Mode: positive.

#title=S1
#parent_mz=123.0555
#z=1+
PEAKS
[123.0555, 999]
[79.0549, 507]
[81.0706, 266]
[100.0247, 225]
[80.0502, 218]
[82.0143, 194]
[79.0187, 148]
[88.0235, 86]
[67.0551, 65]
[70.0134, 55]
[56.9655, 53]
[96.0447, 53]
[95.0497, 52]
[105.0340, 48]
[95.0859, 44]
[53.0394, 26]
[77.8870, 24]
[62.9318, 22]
Best structure, with high confidence: Nicotinamide, NC(=O)c1cccnc1 (C6H6N2O, [M+H]+). The spectrum may be mixed. It comes off at 1.6 min. Collision energy 30.

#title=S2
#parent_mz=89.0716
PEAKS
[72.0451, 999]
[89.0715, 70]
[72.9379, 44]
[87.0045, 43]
C3H9N2O+; most likely C3H8N2O as [M+H]+. No structure assigned. (p = 0.79) The spectrum may be mixed. It comes off at 1.6 min. Collision energy 30.
Peak assignments: m/z 72.0451 C3H6NO+ loss of NH3; m/z 89.0715 C3H9N2O+ precursor
Ranked candidates for C3H8N2O [M+H]+: 1,1-Dimethylurea, CN(C)C(N)=O, p=0.07; beta-alaninamide, NCCC(N)=O, p=0.07; not listed, p=0.86

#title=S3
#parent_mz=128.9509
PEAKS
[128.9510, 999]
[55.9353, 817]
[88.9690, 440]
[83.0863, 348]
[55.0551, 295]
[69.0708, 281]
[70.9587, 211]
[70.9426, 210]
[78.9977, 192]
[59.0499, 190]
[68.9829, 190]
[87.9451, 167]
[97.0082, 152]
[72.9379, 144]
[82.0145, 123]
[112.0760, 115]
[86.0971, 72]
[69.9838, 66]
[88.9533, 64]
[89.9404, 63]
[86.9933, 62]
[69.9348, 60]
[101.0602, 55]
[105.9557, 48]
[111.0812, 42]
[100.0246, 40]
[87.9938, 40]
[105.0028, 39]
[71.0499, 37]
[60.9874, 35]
Likely iron adduct ion: FeC2H3NO2+. A better scan would help confirm this. (p = 0.95). It comes off at 1.6 min. Collision energy 30.

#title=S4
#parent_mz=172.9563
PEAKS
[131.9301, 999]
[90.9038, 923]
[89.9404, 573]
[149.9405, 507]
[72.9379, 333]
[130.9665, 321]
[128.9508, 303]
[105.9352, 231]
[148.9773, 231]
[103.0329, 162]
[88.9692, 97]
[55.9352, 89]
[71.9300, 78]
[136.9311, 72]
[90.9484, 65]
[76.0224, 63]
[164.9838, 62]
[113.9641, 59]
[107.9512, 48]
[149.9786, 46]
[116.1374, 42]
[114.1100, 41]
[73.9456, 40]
Reads as inorganic or metal-containing ion. (p = 0.80) The spectrum may be mixed. It comes off at 1.6 min. Collision energy 30.

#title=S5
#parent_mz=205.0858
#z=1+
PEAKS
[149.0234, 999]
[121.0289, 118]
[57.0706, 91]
[M+H-H2O]+ of C12H14O4; probably Monobutyl phthalate, CCCCOC(=O)c1ccccc1C(=O)O or a near isomer. Class: Benzene and substituted derivatives. (p = 0.86). It comes off at 1.6 min. Collision energy 30.
Peak assignments: m/z 57.0706 C4H9+; m/z 121.0289 C7H5O2+ loss of C5H8O; m/z 149.0234 C8H5O3+ loss of C4H8
Ranked candidates for C12H14O4 [M+H-H2O]+: Monobutyl phthalate, CCCCOC(=O)c1ccccc1C(=O)O, p=0.48; not listed, p=0.52

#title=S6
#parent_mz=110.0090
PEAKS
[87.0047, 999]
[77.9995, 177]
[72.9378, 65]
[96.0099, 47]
Likely magnesium adduct ion: MgC3H4NO2+. (p = 0.76) The spectrum may be mixed. It comes off at 1.6 min. Collision energy 30.

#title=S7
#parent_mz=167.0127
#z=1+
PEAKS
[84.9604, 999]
Reads as inorganic or metal-containing ion. (p = 0.80). It comes off at 1.6 min. Collision energy 30.

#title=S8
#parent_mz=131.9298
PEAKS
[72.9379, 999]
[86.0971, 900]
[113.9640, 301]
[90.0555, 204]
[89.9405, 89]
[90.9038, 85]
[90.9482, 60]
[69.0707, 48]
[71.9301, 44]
Not annotated. The spectrum may be mixed. It comes off at 1.6 min. Collision energy 30.

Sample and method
Organism or sample type: Homo sapiens
MS platform: Thermo Q Exactive Orbitrap
Sample: material: cultured cells; method: positive mode, reversed phase; time: 24 h; strain: T24 bladder cancer cell line; treatment: normoxia (control); chromatography: Reversed phase; Acquity UPLC HSS T3 (150 x 2.1mm,1.8um)
Study: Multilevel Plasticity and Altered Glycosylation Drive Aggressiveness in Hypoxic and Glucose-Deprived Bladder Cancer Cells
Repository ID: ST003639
